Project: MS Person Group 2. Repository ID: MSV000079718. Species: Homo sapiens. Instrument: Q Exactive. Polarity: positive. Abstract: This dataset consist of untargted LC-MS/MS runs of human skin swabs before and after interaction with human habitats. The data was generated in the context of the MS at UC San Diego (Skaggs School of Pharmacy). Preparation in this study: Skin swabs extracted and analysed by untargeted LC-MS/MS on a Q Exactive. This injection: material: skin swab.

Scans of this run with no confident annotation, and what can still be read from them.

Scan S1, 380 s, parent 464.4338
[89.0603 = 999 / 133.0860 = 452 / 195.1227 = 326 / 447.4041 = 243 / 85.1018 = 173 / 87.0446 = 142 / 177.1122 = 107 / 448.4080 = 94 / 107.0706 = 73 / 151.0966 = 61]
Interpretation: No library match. Formula: undetermined. Fragments with one fitting formula: 151.0966 C6H15O4+, 133.0860 C6H13O3+, 107.0706 C4H11O3+, 89.0603 C4H9O2+, 87.0446 C4H7O2+, 85.1018 C6H13+. Commonly read as 133.0860 (polyethylene glycol unit), 89.0603 (polyethylene glycol unit), though other structures fit.

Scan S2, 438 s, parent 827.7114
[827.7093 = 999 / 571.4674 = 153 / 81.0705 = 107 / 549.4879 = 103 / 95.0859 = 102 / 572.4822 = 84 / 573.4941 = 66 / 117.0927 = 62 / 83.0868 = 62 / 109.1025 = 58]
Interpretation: Ion formula C51H96NaO6+; adduct and structure open. A better scan would help confirm this.

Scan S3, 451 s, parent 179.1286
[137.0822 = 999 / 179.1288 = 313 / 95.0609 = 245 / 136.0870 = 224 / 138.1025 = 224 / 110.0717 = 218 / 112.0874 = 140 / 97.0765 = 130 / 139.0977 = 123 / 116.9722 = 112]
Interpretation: Best ion formula, uncertain: C9H15N4+. A better scan would help confirm this.
Assigned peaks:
95.0609 C5H7N2+ (loss of C4H8N2)
97.0765 C5H9N2+ (loss of C4H6N2)
110.0717 C5H8N3+ (loss of C4H7N)
112.0874 C5H10N3+ (loss of C4H5N)
136.0870 C7H10N3+ (loss of C2H5N)
137.0822 C6H9N4+ (loss of C3H6)
138.1025 C7H12N3+ (loss of C2H3N)
139.0977 C6H11N4+ (loss of C3H4)
179.1288 precursor

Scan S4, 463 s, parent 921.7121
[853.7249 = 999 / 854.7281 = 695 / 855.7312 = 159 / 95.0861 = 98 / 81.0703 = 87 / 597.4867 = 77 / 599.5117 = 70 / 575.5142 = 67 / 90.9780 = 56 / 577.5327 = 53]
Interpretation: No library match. Formula: undetermined. Fragments with one fitting formula: 95.0861 C7H11+, 81.0703 C6H9+.

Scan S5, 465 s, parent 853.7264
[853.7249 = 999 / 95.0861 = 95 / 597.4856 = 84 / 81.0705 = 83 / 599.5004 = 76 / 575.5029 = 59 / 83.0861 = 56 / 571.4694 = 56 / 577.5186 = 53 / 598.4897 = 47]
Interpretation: Best ion formula, uncertain: C53H98NaO6+.
Assigned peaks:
81.0705 C6H9+
83.0861 C6H11+
95.0861 C7H11+
571.4694 C35H64NaO4+
597.4856 C37H66NaO4+
599.5004 C37H68NaO4+
853.7249 precursor

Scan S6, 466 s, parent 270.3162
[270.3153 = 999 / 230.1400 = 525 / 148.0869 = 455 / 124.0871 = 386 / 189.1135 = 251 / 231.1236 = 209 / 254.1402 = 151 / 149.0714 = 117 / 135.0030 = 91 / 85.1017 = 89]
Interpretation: Best ion formula, uncertain: C18H40N+. Some main peaks are unassigned, so the spectrum may be mixed.

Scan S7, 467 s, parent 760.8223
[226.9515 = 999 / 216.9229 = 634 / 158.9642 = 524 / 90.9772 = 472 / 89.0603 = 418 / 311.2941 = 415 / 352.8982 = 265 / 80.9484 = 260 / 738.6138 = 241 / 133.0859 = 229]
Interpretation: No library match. Formula: undetermined. Fragments with one fitting formula: 133.0859 C6H13O3+, 89.0603 C4H9O2+. Commonly read as 133.0859 (polyethylene glycol unit), 89.0603 (polyethylene glycol unit), though other structures fit.

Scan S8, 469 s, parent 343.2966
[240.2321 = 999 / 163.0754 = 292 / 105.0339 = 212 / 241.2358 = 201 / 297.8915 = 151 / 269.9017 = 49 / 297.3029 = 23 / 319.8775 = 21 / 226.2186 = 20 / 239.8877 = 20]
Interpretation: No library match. Tentative formulas, best first: C19H39N2O3+, score 0.16.

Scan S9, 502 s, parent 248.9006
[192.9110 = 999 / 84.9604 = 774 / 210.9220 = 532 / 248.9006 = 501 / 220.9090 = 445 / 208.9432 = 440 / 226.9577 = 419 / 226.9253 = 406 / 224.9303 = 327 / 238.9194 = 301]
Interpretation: Reads as inorganic or metal-containing ion.

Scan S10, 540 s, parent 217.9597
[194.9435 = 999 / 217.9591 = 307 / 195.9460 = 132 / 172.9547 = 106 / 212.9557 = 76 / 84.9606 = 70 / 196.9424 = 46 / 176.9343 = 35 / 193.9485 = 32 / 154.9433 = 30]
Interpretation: Reads as inorganic or metal-containing ion.
